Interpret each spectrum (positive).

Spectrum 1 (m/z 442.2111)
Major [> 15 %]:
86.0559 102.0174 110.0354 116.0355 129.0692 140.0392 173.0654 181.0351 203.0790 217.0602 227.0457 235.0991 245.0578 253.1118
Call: Small ions: 129.0692 C10H9+. Retention 2.6 min.

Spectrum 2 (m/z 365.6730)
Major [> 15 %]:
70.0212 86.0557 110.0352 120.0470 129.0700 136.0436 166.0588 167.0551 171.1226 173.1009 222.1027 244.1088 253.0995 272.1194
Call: Small ions: 129.0700 C10H9+. Retention 2.7 min.

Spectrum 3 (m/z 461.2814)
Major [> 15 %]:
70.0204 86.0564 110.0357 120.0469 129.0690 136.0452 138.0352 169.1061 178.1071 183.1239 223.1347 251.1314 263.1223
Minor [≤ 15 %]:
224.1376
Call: No annotation. Retention 2.9 min.

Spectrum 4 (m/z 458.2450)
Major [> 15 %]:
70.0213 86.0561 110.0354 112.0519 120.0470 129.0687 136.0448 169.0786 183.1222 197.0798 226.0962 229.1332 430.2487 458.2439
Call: Precursor loses CO to 430.2487. Retention 3.1 min.

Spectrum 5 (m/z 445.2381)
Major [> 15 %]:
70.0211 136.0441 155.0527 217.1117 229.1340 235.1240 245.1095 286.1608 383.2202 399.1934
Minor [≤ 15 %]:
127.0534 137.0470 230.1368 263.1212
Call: Likely magnesium adduct ion: MgC17H38N2O8Na+. Retention 3.4 min.

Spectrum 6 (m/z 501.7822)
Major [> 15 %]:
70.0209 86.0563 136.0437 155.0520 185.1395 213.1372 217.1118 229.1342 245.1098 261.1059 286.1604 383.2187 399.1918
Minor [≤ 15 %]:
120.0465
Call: No confident match or formula. Retention 3.5 min.

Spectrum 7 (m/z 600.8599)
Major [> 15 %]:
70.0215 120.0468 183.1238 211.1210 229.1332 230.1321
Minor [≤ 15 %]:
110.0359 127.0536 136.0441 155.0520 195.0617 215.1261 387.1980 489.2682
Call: Small ions: 127.0536 C10H7+. Retention 3.8 min.

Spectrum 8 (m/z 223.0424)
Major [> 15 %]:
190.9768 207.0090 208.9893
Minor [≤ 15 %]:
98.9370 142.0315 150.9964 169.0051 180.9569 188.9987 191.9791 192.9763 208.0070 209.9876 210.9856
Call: Likely inorganic or metal-containing ion. This scan alone may not settle the call. Retention 4.0 min.

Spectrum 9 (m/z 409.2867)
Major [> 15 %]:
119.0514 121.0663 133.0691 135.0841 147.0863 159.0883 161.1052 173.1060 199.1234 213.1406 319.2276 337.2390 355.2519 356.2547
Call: No confident match or formula. Retention 4.1 min.

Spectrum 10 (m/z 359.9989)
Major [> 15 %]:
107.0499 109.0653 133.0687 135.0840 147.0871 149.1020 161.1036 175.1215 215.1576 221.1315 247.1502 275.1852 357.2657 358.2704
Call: Likely inorganic or metal-containing ion. This scan alone may not settle the call. Retention 4.2 min.

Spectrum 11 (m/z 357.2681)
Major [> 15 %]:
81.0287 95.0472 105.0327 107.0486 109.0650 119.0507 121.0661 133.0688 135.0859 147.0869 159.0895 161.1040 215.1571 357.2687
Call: Small ions: 109.0650 C7H9O+. Retention 4.3 min.

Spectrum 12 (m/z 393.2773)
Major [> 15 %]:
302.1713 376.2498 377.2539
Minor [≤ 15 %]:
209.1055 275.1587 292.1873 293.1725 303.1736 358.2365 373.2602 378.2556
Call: Precursor loses NH3 to 376.2498. Ranked ion formulas (unconfirmed): C22H37N2O4+ (37% of fragment height). Retention 4.4 min.

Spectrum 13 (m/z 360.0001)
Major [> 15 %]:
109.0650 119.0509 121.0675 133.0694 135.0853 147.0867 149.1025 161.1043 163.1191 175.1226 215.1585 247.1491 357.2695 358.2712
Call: Likely inorganic or metal-containing ion. This scan alone may not settle the call. Retention 4.6 min.

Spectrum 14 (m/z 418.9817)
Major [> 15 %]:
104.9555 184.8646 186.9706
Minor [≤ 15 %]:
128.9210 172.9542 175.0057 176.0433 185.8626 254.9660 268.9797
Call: Likely inorganic or metal-containing ion. Retention 6.3 min.

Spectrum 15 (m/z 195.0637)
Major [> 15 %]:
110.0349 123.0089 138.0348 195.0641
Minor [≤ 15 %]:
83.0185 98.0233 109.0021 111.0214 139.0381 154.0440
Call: Small ions: 110.0349 C4H4N3O+. Retention 6.5 min.

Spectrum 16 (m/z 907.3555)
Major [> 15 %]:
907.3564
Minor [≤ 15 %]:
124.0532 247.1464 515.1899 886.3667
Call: Tentative composition C42H60NaO20+. This scan alone may not settle the call. Retention 6.6 min.

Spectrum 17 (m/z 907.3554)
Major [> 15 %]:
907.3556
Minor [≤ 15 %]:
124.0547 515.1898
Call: Tentative composition C42H60NaO20+. This scan alone may not settle the call. Retention 6.6 min.

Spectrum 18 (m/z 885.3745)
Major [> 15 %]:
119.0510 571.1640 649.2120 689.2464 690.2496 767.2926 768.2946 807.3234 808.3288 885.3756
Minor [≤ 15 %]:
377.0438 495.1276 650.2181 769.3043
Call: Tentative composition C42H61O20+. This ion alone may not settle the call. Retention 6.6 min.

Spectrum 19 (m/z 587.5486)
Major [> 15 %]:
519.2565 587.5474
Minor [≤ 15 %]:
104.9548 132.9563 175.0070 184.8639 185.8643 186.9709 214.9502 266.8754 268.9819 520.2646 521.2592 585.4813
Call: Likely inorganic or metal-containing ion. This scan alone may not settle the call. Retention 6.9 min.

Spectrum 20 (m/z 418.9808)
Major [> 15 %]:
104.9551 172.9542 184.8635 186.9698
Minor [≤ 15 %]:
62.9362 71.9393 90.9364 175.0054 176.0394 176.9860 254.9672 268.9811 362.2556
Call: Likely inorganic or metal-containing ion. Retention 7.6 min.

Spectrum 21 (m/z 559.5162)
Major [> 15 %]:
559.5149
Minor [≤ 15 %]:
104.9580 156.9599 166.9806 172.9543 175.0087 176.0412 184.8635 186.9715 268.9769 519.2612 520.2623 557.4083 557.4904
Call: Likely inorganic or metal-containing ion. Retention 7.7 min.

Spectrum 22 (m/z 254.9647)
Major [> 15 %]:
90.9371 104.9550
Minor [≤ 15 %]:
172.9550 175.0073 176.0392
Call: Likely inorganic or metal-containing ion. Retention 7.8 min.

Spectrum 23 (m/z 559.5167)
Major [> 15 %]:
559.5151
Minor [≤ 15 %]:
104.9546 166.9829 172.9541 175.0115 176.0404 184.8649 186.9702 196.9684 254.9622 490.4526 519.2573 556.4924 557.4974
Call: Likely inorganic or metal-containing ion. Retention 8.2 min.

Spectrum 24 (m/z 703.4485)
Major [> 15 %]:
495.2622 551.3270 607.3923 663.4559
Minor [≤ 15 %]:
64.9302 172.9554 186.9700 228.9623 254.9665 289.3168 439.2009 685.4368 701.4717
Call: Tentative composition C42H65NaO5P+. Retention 8.4 min.
Annotated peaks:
  439.2009: C24H33NaO4P+
  495.2622: C28H41NaO4P+
  607.3923: C38H56O4P+
  663.4559: C42H64O4P+
  685.4368: C42H63NaO4P+

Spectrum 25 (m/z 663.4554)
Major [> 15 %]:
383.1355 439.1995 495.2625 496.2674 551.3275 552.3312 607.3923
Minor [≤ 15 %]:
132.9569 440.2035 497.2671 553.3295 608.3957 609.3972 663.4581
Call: Tentative composition C42H64O4P+. This spectrum alone may not be enough to confirm it. Retention 8.4 min.

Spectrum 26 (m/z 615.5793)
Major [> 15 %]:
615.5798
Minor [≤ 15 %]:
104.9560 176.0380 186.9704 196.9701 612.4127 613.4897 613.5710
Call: Likely inorganic or metal-containing ion. Retention 8.8 min.

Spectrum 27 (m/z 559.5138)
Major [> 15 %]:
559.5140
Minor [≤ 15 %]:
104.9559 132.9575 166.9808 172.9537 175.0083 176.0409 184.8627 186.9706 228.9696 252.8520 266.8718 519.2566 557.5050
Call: Likely inorganic or metal-containing ion. Retention 9.2 min.

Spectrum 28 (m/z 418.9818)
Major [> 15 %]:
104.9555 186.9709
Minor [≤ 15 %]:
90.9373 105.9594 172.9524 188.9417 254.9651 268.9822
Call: Likely inorganic or metal-containing ion. Retention 9.5 min.

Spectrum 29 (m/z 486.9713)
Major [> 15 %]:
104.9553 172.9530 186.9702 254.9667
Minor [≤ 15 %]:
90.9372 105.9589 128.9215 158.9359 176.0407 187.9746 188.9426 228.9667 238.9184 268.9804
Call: Likely inorganic or metal-containing ion. Retention 9.5 min.

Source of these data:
Organism: Paenibacillus
MS platform: impact HD
Time: 96 h
Material: bacterial culture extract
Medium: BHI
Study: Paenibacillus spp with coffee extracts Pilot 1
Keywords: Paenibacillus, Coffee
